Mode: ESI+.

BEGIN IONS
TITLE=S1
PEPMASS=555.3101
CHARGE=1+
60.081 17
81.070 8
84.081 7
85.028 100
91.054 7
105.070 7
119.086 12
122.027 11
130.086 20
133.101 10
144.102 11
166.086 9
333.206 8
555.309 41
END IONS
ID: Low-mass fragments fit 133.101 C10H13+, 119.086 C9H11+, 105.070 C8H9+, 91.054 C7H7+, 85.028 C4H5O2+, 84.081 C5H10N+, 81.070 C6H9+, 60.081 C3H10N+. No formula scored well. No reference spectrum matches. It comes off at 261 s.

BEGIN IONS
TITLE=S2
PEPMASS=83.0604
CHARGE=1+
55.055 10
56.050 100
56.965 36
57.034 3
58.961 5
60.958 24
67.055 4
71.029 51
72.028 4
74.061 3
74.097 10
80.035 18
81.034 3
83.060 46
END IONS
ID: The ion is C4H7N2+. A better scan would help confirm this. It comes off at 262 s.

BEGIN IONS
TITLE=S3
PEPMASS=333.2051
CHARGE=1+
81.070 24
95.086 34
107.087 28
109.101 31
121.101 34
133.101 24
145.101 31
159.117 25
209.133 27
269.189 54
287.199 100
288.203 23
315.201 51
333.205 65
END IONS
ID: C20H29O4+; most likely C20H28O4 as [M+H]+. No structure assigned. It comes off at 257 s.

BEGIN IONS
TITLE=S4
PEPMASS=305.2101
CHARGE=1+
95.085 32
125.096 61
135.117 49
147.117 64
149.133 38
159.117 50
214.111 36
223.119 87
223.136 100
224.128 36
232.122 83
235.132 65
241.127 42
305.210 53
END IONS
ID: The ion is C19H29O3+. (p = 1.00). It comes off at 264 s.
Peak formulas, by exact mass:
  305.210 = C19H29O3+ precursor
  235.132 = C14H19O3+ (C5H10 lost)
  159.117 = C12H15+ (C7H14O3 lost)
  149.133 = C11H17+ (C8H12O3 lost)
  147.117 = C11H15+ (C8H14O3 lost)
  135.117 = C10H15+ (C9H14O3 lost)
  125.096 = C8H13O+ (C11H16O2 lost)
  95.085 = C7H11+

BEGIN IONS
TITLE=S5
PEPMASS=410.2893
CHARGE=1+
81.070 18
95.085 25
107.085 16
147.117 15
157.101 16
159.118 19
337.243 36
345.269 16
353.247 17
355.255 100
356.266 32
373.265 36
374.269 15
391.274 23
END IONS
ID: The ion is C23H40NO5+. A better scan would help confirm this. It comes off at 260 s.

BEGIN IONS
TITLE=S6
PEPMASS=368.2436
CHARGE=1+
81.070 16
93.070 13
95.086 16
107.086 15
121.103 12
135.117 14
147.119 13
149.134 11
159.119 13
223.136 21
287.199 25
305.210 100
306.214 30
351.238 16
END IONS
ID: C20H34NO5+; most likely C20H30O5 as [M+NH4]+. No structure assigned. A better scan would help confirm this. (p = 0.90). It comes off at 265 s.
Peak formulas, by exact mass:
  305.210 = C19H29O3+ (CH5NO2 lost)
  287.199 = C19H27O2+ (CH7NO3 lost)
  135.117 = C10H15+
  107.086 = C8H11+
  95.086 = C7H11+
  93.070 = C7H9+
  81.070 = C6H9+

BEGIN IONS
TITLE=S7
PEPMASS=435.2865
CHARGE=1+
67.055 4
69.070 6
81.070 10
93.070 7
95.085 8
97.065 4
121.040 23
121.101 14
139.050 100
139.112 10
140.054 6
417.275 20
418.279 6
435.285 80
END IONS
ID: C24H39N2O5+; most likely C24H38N2O5 as [M+H]+. No structure assigned. (p = 0.88). It comes off at 264 s.
Peak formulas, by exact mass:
  435.285 = C24H39N2O5+ precursor
  417.275 = C24H37N2O4+ (H2O lost)
  139.112 = C9H15O+
  139.050 = C6H7N2O2+
  121.101 = C9H13+
  121.040 = C6H5N2O+
  97.065 = C6H9O+
  95.085 = C7H11+
  93.070 = C7H9+
  81.070 = C6H9+
  69.070 = C5H9+
  67.055 = C5H7+

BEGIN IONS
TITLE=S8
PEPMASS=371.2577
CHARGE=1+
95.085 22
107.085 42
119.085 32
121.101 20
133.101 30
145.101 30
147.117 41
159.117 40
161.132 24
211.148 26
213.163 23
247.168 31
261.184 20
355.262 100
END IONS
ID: The ion is C24H35O3+. Class: Steroids and steroid derivatives. Possibly formed in the source. (p = 1.00). It comes off at 260 s.
Peak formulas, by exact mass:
  261.184 = C17H25O2+ (C7H10O lost)
  247.168 = C16H23O2+ (C8H12O lost)
  213.163 = C16H21+ (C8H14O3 lost)
  211.148 = C16H19+ (C8H16O3 lost)
  161.132 = C12H17+
  159.117 = C12H15+
  147.117 = C11H15+
  145.101 = C11H13+
  133.101 = C10H13+
  121.101 = C9H13+
  119.085 = C9H11+
  107.085 = C8H11+
  95.085 = C7H11+

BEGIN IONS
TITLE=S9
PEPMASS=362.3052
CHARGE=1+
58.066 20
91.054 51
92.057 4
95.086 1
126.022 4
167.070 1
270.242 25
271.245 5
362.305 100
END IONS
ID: Likely C[N+](C)(CCCCCCCCCCCCCC(=O)O)Cc1ccccc1 or a close isomer (C23H40NO2, [M]+). Class: Benzene and substituted derivatives. (p = 0.76). It comes off at 263 s.
Peak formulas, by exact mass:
  362.305 = C23H40NO2+ precursor
  270.242 = C16H32NO2+ (C7H8 lost)
  91.054 = C7H7+
  58.066 = C3H8N+
Structure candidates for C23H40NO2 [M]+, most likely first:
  C[N+](C)(CCCCCCCCCCCCCC(=O)O)Cc1ccccc1: 0.76
  other: 0.24

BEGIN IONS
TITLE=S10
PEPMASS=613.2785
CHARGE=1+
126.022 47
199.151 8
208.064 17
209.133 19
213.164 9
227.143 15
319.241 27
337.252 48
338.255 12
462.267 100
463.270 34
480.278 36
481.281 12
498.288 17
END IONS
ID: [M+NH4]+ of C26H45NO10S2; a weak lead is 3-Sulfocholyltaurine, CC(CCC(=O)NCCS(=O)(=O)O)C1CCC2C3C(O)CC4CC(OS(=O)(=O)O)CCC4(C)C3CC(O)C12C or something close to it. Class: Steroids and steroid derivatives. (p = 0.52). It comes off at 263 s.
Peak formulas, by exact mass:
  462.267 = C22H40NO9+ (C4H9NOS2 lost)
  227.143 = C16H19O+
  213.164 = C16H21+
  208.064 = C7H14NO4S+
  199.151 = C12H23S+
  126.022 = C2H8NO3S+
Structure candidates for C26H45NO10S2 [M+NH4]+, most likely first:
  3-Sulfocholyltaurine, CC(CCC(=O)NCCS(=O)(=O)O)C1CCC2C3C(O)CC4CC(OS(=O)(=O)O)CCC4(C)C3CC(O)C12C: 0.28
  CC(CCC(=O)NCCS(=O)(=O)O)C1CCC2C3C(OS(=O)(=O)O)CC4CC(O)CCC4(C)C3CC(O)C12C: 0.14
  CC(CCC(=O)NCCS(=O)(=O)O)C1CCC2C3C(O)CC4CC(O)CCC4(C)C3CC(OS(=O)(=O)O)C12C (in silico): 0.03
  other: 0.55

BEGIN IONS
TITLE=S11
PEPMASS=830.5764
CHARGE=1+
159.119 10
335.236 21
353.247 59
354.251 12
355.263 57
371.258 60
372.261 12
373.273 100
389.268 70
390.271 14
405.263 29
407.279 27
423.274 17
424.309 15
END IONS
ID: Likely 3-alpha-7-beta-12-keto, CC(CCC(=O)O)C1CCC2C3C(O)CC4CC(O)CCC4(C)C3CC(=O)C12C or a close isomer (C24H38O5, [2M+NH4]+). Class: Steroids and steroid derivatives. Another ion of the same compound would help confirm this. (p = 0.77). It comes off at 258 s.
Peak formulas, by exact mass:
  423.274 = C24H39O6+
  407.279 = C24H39O5+
  405.263 = C24H37O5+
  389.268 = C24H37O4+
  373.273 = C24H37O3+
  371.258 = C24H35O3+
  355.263 = C24H35O2+
  353.247 = C24H33O2+
  335.236 = C24H31O+

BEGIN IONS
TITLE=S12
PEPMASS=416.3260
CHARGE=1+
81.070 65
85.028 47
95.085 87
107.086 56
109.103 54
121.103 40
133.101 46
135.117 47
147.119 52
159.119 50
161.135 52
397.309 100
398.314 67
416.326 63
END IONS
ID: C27H43O3+; most likely C27H46O5 as [M+H-2H2O]+. No structure assigned. The selected precursor is its M+1 isotope peak. (p = 0.75). It comes off at 267 s.

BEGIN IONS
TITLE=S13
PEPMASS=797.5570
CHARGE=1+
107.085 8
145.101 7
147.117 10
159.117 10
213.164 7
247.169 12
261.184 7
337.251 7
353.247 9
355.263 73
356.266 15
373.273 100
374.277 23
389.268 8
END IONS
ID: Low-mass fragments fit 159.117 C12H15+, 147.117 C11H15+, 145.101 C11H13+, 107.085 C8H11+. No formula scored well. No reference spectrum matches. It comes off at 260 s.

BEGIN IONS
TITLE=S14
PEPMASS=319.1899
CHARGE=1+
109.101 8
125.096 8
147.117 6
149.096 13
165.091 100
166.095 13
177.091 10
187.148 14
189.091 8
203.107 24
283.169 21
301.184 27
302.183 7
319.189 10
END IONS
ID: C19H27O4+; most likely C19H26O4 as [M+H]+. No structure assigned. (p = 0.83). It comes off at 264 s.
Peak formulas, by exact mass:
  319.189 = C19H27O4+ precursor
  283.169 = C19H23O2+ (2 H2O lost)
  203.107 = C13H15O2+ (C6H12O2 lost)
  189.091 = C12H13O2+ (C7H14O2 lost)
  187.148 = C14H19+ (C5H8O4 lost)
  177.091 = C11H13O2+ (C8H14O2 lost)
  165.091 = C10H13O2+ (C9H14O2 lost)
  149.096 = C10H13O+ (C9H14O3 lost)
  147.117 = C11H15+ (C8H12O4 lost)
  125.096 = C8H13O+ (C11H14O3 lost)
  109.101 = C8H13+
Structure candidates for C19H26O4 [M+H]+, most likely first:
  Cc1c(C)c2c(c(C)c1O)C=CC(C)(CCCC(C)C(=O)O)O2 (in silico): 0.12
  other: 0.88

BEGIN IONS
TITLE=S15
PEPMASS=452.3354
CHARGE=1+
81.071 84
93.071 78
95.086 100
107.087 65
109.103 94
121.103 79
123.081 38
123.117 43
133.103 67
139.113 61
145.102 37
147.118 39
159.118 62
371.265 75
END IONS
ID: The ion is C26H46NO5+. A better scan would help confirm this. It comes off at 257 s.

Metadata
Sample origin: Mus musculus
Mass spectrometer: Q-Exactive
Study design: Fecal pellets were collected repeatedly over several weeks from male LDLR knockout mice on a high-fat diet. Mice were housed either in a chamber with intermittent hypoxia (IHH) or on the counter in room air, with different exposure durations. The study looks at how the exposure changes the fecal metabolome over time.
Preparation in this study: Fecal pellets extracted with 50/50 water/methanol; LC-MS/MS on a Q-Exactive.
This injection: treatment: room air control; genotype: LDLR knockout; material: feces; medium: high-fat diet; extract: 50/50 water/methanol; latitude and longitude as deposited: 32.84 N, 117.26 W; time: collection 7; cage: 3; dose: 8 weeks; setting: On counter
Title: Mouse Fecal Metabolites
